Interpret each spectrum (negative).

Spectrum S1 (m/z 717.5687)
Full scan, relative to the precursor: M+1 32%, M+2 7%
103.0583 6
173.7857 6
304.2383 11
429.3268 7
464.0262 7
627.5201 100 C37H71O7-
674.5132 7
717.5694 12 precursor
Annotation: Tentative composition C44H77O7-. A better scan would help confirm this. RT 7.2 min. Collision energy 30.

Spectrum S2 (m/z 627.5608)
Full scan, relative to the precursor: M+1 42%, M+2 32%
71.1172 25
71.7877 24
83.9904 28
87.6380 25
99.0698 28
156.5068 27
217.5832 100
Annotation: Ion formula C38H76ClN2O2-; adduct and structure open. Another ion of the same compound would help confirm this. Some main peaks are unassigned, so the spectrum may be mixed. RT 7.0 min. Collision energy 30.

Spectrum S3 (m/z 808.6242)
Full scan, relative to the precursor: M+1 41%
361.3114 100 C24H41O2-
446.3062 4
464.3151 7 C23H47NO6P-
808.6259 27 precursor
Annotation: A weak lead: PE O-42:4, C47H88NO7P, [M-H]-. RT 7.3 min. Collision energy 30.

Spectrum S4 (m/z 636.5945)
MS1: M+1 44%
136.8586 8
188.9704 8
220.1785 9
220.1999 12
310.3107 9 C20H40NO-
494.3969 8
570.5239 10 C38H68NO2-
574.5563 15 C38H72NO2-
576.5722 100 C38H74NO2-
Annotation: C40H78NO4-; most likely C38H75NO2 as [M+CH3COO]-. No structure assigned. RT 6.9 min. Collision energy 30.
Structure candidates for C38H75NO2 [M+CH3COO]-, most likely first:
  N-[(E,2R)-1-hydroxyoctadec-4-en-2-yl]icosanamide, CCCCCCCCCCCCCC=CCC(CO)NC(=O)CCCCCCCCCCCCCCCCCCC 0.20
  other 0.80

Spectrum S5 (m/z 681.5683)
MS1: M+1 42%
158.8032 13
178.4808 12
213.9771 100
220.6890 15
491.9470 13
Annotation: Tentative composition C41H77O7-. Some main peaks are unassigned, so the spectrum may be mixed. RT 7.4 min. Collision energy 30.

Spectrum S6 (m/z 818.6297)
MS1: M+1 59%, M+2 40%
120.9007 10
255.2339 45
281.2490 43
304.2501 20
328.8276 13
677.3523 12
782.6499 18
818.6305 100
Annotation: Tentative composition C45H89NO9P-. A better scan would help confirm this. RT 6.9 min. Collision energy 30.

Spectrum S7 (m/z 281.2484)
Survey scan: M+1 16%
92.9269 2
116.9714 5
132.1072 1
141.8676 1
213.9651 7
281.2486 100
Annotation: Reads as inorganic or metal-containing ion. A better scan would help confirm this. RT 7.0 min. Collision energy 30.

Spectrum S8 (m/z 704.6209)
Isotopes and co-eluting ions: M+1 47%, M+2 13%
235.2064 10 C16H27O-
237.2221 6 C16H29O-
261.2219 6 C18H29O-
263.2376 4
266.2484 2
345.3185 3
347.3323 8 C24H43O-
362.3438 3
363.3255 3
364.3602 6
365.3421 6 C24H45O2-
388.3589 23 C26H46NO-
390.3746 36 C26H48NO-
404.3540 4
406.3698 5 C26H48NO2-
596.5782 6 C41H74NO-
612.5696 6
614.5891 10 C41H76NO2-
644.5996 100 C42H78NO3-
Annotation: A weak lead: Cer 42:3;O2, C42H79NO3, [M+CH3COO]-. RT 6.9 min. Collision energy 30.

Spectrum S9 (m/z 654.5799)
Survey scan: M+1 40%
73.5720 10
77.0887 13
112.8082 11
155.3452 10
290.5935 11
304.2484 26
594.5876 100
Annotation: Reads as inorganic or metal-containing ion. A better scan would help confirm this. RT 7.1 min. Collision energy 30.

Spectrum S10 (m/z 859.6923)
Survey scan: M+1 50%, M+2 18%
78.9577 42
168.0422 44 C4H11NO4P-
799.6710 100 C46H92N2O6P-
Annotation: C48H96N2O8P-; most likely C47H95N2O6P as [M+HCOO]-. No structure assigned. RT 7.2 min. Collision energy 30.

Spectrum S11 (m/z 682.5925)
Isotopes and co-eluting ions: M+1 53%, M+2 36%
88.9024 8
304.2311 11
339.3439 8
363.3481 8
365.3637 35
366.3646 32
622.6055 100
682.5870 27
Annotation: Probably Cer 42:2;O2, C42H81NO3, as [M+Cl]-. Another ion of the same compound would help confirm this. RT 7.5 min. Collision energy 30.

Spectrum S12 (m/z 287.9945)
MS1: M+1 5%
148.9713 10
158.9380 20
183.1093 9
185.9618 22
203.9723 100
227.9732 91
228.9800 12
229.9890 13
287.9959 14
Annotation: Reads as inorganic or metal-containing ion. RT 7.2 min. Collision energy 30.

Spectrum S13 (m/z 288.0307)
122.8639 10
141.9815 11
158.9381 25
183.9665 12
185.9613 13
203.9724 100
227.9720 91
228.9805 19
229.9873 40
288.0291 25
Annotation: Reads as inorganic or metal-containing ion. The spectrum may be mixed. RT 7.2 min. Collision energy 30.

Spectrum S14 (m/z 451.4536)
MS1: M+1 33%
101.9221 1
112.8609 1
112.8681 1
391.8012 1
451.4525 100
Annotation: Tentative composition C30H59O2-. A better scan would help confirm this. RT 7.2 min. Collision energy 30.

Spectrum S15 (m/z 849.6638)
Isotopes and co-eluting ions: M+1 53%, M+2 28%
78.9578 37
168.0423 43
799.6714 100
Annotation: Tentative composition C47H95ClN2O6P-. A better scan would help confirm this. RT 7.2 min. Collision energy 30.

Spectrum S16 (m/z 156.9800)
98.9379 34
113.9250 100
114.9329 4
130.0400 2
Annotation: Reads as inorganic or metal-containing ion. The spectrum may be mixed. RT 7.0 min. Collision energy 30.

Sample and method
Sample origin: Homo sapiens
MS platform: Thermo Q Exactive HF hybrid Orbitrap
This injection: mass range: lowmz; time: 12 days; method: reversed phase C18, negative mode; genotype: HADHA mutant; treatment: fatty acid supplementation; material: iPSC-derived cardiomyocytes
Project: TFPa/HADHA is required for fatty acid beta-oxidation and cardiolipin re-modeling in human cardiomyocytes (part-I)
